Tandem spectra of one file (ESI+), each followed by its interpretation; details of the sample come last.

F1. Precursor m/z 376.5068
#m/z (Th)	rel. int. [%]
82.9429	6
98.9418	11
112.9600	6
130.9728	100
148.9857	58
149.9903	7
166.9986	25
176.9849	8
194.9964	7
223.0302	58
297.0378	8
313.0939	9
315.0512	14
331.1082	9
Likely inorganic or metal-containing ion. A better scan would help confirm this. Confidence 0.78. Elutes at 574 s.

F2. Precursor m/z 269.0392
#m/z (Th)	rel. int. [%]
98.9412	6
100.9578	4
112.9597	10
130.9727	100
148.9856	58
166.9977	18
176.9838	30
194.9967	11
Likely inorganic or metal-containing ion. Confidence 0.80. Elutes at 577 s.

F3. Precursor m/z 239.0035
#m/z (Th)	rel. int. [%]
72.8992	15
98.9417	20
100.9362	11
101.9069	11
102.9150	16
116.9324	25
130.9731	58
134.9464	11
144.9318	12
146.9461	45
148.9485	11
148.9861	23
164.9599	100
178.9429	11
Likely inorganic or metal-containing ion. Confidence 0.80. Elutes at 587 s.

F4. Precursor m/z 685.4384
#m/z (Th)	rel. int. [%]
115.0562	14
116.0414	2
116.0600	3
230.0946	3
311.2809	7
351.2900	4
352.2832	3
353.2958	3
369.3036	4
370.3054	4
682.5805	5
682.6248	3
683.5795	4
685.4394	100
Best ion formula, uncertain: C42H63NaO4P+. Another ion of the same compound would help confirm this. Elutes at 428 s.

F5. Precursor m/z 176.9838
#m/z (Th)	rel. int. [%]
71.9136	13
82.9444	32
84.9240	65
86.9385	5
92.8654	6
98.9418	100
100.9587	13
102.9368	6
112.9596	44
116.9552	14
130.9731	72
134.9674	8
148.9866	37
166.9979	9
Likely inorganic or metal-containing ion. Confidence 0.80. Elutes at 573 s.

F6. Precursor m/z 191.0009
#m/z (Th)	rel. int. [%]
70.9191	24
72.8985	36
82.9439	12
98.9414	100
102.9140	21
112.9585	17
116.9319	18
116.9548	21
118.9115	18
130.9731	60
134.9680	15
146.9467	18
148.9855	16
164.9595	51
Likely inorganic or metal-containing ion. Confidence 0.80. Elutes at 575 s.

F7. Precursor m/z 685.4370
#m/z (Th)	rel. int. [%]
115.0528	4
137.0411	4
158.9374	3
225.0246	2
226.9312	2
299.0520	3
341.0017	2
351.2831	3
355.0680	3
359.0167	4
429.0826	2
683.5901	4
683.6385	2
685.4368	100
Composition C42H63NaO4P+; not identified further. Another ion of the same compound would help confirm this. Elutes at 532 s.

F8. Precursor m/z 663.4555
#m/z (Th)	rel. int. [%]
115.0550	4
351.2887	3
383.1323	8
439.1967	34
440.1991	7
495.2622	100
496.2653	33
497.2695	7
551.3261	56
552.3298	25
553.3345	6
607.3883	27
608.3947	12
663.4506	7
Composition C42H64O4P+; not identified further. A better scan would help confirm this. Elutes at 500 s.

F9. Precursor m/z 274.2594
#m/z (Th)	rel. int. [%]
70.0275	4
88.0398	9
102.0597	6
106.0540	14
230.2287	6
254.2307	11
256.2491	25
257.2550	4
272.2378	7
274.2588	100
Precursor loses H2O to 256.2491. No formula scored well. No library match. Elutes at 559 s.

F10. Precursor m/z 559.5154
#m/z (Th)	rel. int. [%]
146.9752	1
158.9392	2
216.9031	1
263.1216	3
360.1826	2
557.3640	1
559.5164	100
Likely inorganic or metal-containing ion. A better scan would help confirm this. Confidence 0.78. Elutes at 515 s.

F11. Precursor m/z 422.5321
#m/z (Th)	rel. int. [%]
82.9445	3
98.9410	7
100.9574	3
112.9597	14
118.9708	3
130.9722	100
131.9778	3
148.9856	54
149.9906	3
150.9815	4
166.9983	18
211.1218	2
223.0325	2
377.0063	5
Likely inorganic or metal-containing ion. Confidence 0.80. Elutes at 580 s.

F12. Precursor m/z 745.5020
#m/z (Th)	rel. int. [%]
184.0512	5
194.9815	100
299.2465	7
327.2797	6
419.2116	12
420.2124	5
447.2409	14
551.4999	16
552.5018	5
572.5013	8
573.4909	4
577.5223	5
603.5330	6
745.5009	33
Best ion formula, uncertain: C38H75NaO10P+. Elutes at 402 s.
Fragment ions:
  745.5009 C38H75NaO10P+ precursor
  603.5330 C37H72NaO4+
  551.4999 C33H68NaO4+

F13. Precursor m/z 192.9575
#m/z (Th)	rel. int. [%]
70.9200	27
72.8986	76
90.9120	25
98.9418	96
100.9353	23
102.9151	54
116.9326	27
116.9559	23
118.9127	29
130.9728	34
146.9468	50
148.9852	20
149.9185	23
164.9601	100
Likely inorganic or metal-containing ion. Confidence 0.80. Elutes at 572 s.

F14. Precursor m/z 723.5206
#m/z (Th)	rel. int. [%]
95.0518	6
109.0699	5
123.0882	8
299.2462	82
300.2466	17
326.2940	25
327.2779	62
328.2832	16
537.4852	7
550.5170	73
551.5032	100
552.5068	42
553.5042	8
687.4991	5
Best ion formula, uncertain: C38H76O10P+. A better scan would help confirm this. Elutes at 406 s.

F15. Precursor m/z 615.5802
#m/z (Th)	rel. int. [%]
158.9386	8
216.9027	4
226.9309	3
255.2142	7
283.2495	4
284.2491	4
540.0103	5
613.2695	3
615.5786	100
Likely inorganic or metal-containing ion. A better scan would help confirm this. Confidence 0.78. Elutes at 544 s.

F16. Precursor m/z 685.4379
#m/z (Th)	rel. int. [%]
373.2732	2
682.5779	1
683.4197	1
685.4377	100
Composition C42H63NaO4P+; not identified further. Another ion of the same compound would help confirm this. Elutes at 496 s.

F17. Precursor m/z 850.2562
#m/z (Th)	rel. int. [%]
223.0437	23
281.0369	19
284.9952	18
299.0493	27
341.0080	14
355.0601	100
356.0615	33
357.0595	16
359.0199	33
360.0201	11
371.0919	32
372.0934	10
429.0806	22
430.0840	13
Best ion formula, uncertain: C42H44NO18+. Another ion of the same compound would help confirm this. Confidence 0.77. Elutes at 458 s.
Fragment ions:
  429.0806 C21H17O10+
  371.0919 C23H15O5+
  360.0201 C12H10NO12+
  357.0595 C18H13O8+
  281.0369 C8H11NO10+•

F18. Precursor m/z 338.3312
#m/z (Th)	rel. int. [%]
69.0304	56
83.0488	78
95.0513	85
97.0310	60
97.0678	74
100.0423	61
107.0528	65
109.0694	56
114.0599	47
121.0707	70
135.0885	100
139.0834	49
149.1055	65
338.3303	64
Fragments with one fitting formula: 83.0488 C5H7O+. No formula scored well. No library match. Elutes at 405 s.

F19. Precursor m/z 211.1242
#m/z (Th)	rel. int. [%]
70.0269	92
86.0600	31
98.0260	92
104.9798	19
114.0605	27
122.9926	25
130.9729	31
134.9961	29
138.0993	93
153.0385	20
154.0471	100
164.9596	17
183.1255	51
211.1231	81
No formula scored well. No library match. Elutes at 584 s.

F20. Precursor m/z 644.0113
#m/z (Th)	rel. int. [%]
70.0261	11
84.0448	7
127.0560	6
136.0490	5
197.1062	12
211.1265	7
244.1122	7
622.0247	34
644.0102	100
Likely inorganic or metal-containing ion. A better scan would help confirm this. Confidence 0.78. Elutes at 580 s.

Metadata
Study organism: Skin microbe isolates
Mass spectrometer: impact HD
Study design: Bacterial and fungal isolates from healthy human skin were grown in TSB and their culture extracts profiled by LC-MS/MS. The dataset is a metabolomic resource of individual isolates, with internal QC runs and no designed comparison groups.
Extract: SPE HLB, 100% MeOH elution
Medium: TSB
Setting: human skin isolate
Material: culture extract of skin isolate
Title: Human Skin Microbiome Isolates
Tags: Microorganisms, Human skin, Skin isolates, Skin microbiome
